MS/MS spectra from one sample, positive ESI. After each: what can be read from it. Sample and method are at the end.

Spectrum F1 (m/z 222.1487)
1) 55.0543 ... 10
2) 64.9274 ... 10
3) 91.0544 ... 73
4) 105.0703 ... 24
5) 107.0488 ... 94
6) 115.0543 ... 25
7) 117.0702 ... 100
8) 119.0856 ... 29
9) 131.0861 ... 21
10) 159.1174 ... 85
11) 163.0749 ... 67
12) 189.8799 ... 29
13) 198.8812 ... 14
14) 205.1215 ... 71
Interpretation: Fragments with one fitting formula: 119.0856 C9H11+, 117.0702 C9H9+, 107.0488 C7H7O+, 105.0703 C8H9+, 91.0544 C7H7+, 55.0543 C4H7+. No formula scored well. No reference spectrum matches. Eluted at 266 s.

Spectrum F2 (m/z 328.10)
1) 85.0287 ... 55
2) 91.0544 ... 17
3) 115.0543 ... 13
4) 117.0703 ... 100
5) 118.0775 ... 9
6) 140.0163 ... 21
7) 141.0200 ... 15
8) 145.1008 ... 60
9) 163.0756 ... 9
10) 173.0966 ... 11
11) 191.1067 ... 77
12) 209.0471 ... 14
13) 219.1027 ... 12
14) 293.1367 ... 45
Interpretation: Fragments with one fitting formula: 145.1008 C11H13+, 117.0703 C9H9+, 115.0543 C9H7+, 91.0544 C7H7+, 85.0287 C4H5O2+. No formula scored well. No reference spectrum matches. Eluted at 268 s.

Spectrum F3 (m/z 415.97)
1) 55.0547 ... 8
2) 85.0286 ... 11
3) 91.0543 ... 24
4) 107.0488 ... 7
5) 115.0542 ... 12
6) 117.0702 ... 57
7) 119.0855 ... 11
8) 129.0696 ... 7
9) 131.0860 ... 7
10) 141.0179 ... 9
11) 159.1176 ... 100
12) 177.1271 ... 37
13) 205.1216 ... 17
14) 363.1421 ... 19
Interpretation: Fragments with one fitting formula: 141.0179 C6H5O4+, 131.0860 C10H11+, 129.0696 C10H9+, 119.0855 C9H11+, 117.0702 C9H9+, 115.0542 C9H7+, 107.0488 C7H7O+, 91.0543 C7H7+, 85.0286 C4H5O2+, 55.0547 C4H7+. No formula scored well. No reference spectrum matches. Eluted at 268 s.

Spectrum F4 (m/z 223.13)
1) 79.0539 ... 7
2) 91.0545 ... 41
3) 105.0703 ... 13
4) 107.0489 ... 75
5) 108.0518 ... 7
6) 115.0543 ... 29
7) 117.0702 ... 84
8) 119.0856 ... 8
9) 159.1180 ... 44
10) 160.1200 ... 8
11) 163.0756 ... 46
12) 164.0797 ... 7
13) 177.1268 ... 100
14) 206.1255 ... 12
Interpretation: No formula scored well. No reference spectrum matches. Eluted at 269 s.

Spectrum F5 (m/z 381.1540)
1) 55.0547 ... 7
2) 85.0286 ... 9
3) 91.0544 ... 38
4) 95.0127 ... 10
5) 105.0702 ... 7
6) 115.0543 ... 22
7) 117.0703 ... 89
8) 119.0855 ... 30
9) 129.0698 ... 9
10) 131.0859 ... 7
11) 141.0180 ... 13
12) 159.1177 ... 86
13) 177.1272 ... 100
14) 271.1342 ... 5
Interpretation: Fragments with one fitting formula: 141.0180 C6H5O4+, 131.0859 C10H11+, 129.0698 C10H9+, 119.0855 C9H11+, 117.0703 C9H9+, 115.0543 C9H7+, 105.0702 C8H9+, 95.0127 C5H3O2+, 91.0544 C7H7+, 85.0286 C4H5O2+. No formula scored well. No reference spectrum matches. Eluted at 270 s.

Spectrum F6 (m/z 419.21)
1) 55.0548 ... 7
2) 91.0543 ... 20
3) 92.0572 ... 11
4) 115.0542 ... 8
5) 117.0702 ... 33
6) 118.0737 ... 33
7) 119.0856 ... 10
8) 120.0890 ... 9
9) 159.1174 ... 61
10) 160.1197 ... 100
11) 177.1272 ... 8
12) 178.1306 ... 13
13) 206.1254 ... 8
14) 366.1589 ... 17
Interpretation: Fragments with one fitting formula: 119.0856 C9H11+, 117.0702 C9H9+, 115.0542 C9H7+, 91.0543 C7H7+. No formula scored well. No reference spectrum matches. Eluted at 271 s.

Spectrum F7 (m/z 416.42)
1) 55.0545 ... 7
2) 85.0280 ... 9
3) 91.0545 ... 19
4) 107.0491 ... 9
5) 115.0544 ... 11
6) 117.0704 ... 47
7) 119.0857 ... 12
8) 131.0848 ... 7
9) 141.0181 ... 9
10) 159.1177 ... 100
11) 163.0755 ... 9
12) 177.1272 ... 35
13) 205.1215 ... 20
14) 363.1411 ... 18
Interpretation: Fragments with one fitting formula: 141.0181 C6H5O4+, 119.0857 C9H11+, 115.0544 C9H7+, 107.0491 C7H7O+, 91.0545 C7H7+, 85.0280 C4H5O2+, 55.0545 C4H7+. No formula scored well. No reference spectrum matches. Eluted at 271 s.

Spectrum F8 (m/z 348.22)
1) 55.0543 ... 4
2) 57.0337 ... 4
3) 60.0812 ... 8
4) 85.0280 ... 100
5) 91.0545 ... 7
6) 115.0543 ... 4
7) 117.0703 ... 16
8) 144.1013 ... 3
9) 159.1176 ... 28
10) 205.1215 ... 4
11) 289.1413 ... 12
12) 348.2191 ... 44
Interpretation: Fragments with one fitting formula: 91.0545 C7H7+, 85.0280 C4H5O2+, 60.0812 C3H10N+. No formula scored well. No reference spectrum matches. Eluted at 274 s.

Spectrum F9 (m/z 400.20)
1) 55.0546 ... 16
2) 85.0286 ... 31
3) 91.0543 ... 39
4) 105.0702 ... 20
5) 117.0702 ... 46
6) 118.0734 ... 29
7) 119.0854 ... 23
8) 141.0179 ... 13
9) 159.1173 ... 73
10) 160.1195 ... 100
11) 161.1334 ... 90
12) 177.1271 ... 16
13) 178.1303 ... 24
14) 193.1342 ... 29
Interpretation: Fragments with one fitting formula: 141.0179 C6H5O4+, 119.0854 C9H11+, 117.0702 C9H9+, 105.0702 C8H9+, 91.0543 C7H7+, 85.0286 C4H5O2+, 55.0546 C4H7+. No formula scored well. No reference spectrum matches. Eluted at 275 s.

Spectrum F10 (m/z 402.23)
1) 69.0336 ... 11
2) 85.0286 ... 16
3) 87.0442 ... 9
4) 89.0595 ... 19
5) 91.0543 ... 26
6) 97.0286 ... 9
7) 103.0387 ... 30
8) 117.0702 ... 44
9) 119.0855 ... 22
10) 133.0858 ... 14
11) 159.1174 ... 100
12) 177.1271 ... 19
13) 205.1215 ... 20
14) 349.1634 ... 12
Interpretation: Fragments with one fitting formula: 133.0858 C6H13O3+, 119.0855 C9H11+, 117.0702 C9H9+, 103.0387 C4H7O3+, 97.0286 C5H5O2+, 91.0543 C7H7+, 89.0595 C4H9O2+, 87.0442 C4H7O2+, 85.0286 C4H5O2+, 69.0336 C4H5O+. No formula scored well. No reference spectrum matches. Eluted at 275 s.

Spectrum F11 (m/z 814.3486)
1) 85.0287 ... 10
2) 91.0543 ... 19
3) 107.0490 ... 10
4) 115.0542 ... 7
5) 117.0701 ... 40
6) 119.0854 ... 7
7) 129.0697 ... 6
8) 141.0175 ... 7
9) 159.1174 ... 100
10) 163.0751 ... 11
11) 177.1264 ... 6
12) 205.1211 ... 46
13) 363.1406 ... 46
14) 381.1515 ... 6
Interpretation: Fragments with one fitting formula: 129.0697 C10H9+, 119.0854 C9H11+, 117.0701 C9H9+, 115.0542 C9H7+, 107.0490 C7H7O+, 91.0543 C7H7+, 85.0287 C4H5O2+. No formula scored well. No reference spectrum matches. Eluted at 277 s.

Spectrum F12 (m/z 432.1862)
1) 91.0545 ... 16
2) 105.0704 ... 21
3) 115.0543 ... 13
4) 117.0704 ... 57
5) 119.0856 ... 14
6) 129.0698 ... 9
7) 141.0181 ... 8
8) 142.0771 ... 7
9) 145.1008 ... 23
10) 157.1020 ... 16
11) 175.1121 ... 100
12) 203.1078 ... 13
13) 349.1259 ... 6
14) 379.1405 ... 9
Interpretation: Fragments with one fitting formula: 145.1008 C11H13+, 141.0181 C6H5O4+, 129.0698 C10H9+, 119.0856 C9H11+, 115.0543 C9H7+, 91.0545 C7H7+. No formula scored well. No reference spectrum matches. Eluted at 279 s.

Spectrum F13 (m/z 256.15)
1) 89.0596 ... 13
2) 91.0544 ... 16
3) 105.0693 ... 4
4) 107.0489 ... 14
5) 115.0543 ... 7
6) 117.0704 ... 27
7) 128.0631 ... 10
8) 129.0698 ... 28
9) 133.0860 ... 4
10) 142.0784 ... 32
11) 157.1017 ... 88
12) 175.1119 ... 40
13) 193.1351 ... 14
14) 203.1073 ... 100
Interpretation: Fragments with one fitting formula: 89.0596 C4H9O2+. No formula scored well. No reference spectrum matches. Eluted at 300 s.

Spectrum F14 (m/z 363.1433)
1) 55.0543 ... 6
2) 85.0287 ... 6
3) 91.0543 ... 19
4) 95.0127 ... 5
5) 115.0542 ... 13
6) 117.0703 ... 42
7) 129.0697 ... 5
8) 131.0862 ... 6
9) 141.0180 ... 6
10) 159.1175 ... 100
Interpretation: Fragments with one fitting formula: 141.0180 C6H5O4+, 117.0703 C9H9+, 115.0542 C9H7+, 91.0543 C7H7+, 85.0287 C4H5O2+, 55.0543 C4H7+. No formula scored well. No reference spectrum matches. Eluted at 303 s.

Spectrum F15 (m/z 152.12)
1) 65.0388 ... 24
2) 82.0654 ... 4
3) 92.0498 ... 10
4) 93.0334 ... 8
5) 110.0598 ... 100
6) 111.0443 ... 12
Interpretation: Fragments with one fitting formula: 92.0498 C6H6N+, 65.0388 C5H5+. No formula scored well. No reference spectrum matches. Eluted at 305 s.

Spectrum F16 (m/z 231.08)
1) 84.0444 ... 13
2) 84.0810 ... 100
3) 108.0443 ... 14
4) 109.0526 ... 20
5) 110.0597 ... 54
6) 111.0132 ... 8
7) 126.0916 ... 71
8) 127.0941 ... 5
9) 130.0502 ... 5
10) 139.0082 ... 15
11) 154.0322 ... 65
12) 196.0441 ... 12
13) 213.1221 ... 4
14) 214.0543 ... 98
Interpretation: Fragments with one fitting formula: 126.0916 C7H12NO+, 110.0597 C6H8NO+, 108.0443 C6H6NO+, 84.0810 C5H10N+, 84.0444 C4H6NO+. No formula scored well. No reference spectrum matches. Eluted at 321 s.

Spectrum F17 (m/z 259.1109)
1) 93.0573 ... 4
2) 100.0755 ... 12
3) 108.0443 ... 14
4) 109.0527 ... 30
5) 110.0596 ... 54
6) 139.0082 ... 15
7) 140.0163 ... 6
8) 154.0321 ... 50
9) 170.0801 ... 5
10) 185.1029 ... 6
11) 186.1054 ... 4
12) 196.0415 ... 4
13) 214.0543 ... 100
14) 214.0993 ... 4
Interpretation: Fragments with one fitting formula: 110.0596 C6H8NO+, 108.0443 C6H6NO+, 100.0755 C5H10NO+. No formula scored well. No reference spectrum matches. Eluted at 326 s.

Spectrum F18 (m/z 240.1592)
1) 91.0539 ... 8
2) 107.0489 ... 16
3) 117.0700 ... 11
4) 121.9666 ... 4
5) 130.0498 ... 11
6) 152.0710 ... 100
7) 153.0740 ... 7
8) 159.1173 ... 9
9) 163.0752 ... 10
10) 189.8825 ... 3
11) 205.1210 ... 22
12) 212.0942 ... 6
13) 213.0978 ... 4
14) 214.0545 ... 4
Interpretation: Fragments with one fitting formula: 152.0710 C8H10NO2+, 130.0498 C5H8NO3+, 107.0489 C7H7O+, 91.0539 C7H7+. No formula scored well. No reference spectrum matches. Eluted at 337 s.

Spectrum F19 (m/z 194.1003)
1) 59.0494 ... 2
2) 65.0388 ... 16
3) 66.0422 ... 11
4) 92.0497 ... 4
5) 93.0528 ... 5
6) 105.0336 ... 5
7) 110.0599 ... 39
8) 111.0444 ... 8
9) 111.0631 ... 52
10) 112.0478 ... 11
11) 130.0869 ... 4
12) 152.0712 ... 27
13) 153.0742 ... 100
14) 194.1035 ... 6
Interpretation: The ion is C10H13N2O2+. The selected precursor is its M+1 isotope peak. Eluted at 339 s.

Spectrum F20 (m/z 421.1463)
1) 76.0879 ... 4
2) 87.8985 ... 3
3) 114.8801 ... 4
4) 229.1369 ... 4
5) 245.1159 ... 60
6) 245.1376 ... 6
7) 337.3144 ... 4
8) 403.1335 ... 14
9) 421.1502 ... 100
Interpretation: No formula scored well. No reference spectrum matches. Eluted at 346 s.

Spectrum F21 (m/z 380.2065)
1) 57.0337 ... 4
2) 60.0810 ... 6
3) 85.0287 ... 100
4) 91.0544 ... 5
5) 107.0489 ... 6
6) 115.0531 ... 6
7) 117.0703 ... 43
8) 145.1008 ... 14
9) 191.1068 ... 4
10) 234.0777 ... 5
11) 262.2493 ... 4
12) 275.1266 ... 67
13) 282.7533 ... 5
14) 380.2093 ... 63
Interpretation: Fragments with one fitting formula: 145.1008 C11H13+, 117.0703 C9H9+, 107.0489 C7H7O+, 91.0544 C7H7+, 85.0287 C4H5O2+, 60.0810 C3H10N+. No formula scored well. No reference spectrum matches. Eluted at 349 s.

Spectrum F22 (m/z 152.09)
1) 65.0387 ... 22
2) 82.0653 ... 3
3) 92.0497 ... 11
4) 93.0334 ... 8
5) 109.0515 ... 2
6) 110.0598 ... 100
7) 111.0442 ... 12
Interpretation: No formula scored well. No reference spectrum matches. Eluted at 350 s.

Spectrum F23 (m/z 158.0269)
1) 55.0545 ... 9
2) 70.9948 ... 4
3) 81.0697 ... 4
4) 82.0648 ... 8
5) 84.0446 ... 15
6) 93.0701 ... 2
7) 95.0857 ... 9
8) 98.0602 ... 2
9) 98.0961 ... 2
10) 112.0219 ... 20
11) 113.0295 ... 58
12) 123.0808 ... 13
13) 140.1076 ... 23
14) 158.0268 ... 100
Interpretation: Fragments with one fitting formula: 84.0446 C4H6NO+, 82.0648 C5H8N+, 55.0545 C4H7+. No formula scored well. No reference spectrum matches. Eluted at 354 s.

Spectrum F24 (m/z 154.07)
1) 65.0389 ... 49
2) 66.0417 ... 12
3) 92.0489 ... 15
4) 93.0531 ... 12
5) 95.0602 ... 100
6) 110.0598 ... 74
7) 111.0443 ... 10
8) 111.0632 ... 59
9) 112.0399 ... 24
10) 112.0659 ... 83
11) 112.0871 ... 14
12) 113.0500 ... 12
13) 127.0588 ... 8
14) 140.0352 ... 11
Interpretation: Fragments with one fitting formula: 65.0389 C5H5+. No formula scored well. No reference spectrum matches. Eluted at 361 s.

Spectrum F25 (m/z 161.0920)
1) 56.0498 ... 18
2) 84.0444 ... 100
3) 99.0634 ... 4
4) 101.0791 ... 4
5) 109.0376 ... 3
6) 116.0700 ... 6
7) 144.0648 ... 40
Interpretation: Fragments with one fitting formula: 84.0444 C4H6NO+, 56.0498 C3H6N+. No formula scored well. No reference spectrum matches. Eluted at 364 s.

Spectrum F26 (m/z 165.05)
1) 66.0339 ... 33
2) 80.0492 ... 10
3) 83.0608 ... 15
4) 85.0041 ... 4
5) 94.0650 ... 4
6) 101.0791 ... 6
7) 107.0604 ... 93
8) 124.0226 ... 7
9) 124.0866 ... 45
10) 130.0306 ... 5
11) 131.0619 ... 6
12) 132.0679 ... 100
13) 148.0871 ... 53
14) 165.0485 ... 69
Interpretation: Fragments with one fitting formula: 107.0604 C6H7N2+, 66.0339 C4H4N+. No formula scored well. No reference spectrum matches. Eluted at 364 s.

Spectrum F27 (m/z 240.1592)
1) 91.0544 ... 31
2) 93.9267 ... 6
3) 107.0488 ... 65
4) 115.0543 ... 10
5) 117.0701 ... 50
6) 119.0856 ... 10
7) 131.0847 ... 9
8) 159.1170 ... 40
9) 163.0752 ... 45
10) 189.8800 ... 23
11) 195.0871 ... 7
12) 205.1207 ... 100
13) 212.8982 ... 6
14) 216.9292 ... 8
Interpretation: Fragments with one fitting formula: 119.0856 C9H11+, 107.0488 C7H7O+, 91.0544 C7H7+. No formula scored well. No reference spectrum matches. Eluted at 368 s.

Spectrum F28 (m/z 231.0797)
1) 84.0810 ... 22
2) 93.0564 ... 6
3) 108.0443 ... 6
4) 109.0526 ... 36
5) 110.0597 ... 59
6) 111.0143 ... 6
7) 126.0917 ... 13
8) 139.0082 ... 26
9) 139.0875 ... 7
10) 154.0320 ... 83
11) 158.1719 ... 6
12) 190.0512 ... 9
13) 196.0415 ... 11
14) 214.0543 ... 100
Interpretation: Fragments with one fitting formula: 126.0917 C7H12NO+, 110.0597 C6H8NO+, 108.0443 C6H6NO+, 84.0810 C5H10N+. No formula scored well. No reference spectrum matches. Eluted at 372 s.

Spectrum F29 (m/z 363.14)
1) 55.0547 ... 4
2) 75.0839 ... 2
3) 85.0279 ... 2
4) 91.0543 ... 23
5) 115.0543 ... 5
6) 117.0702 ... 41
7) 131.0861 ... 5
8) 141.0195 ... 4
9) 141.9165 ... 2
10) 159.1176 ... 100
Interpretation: Fragments with one fitting formula: 117.0702 C9H9+, 115.0543 C9H7+, 91.0543 C7H7+. No formula scored well. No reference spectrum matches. Eluted at 376 s.

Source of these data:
Species: Homo sapiens
Acquired on: Q Exactive
Sample: extract: chloroform/methanol/water (1:3:1); smoking: NonSmoker; material: urine; clinical group: resistant hypertension patients; method: pHILIC, Q Exactive, positive mode MS/MS
Data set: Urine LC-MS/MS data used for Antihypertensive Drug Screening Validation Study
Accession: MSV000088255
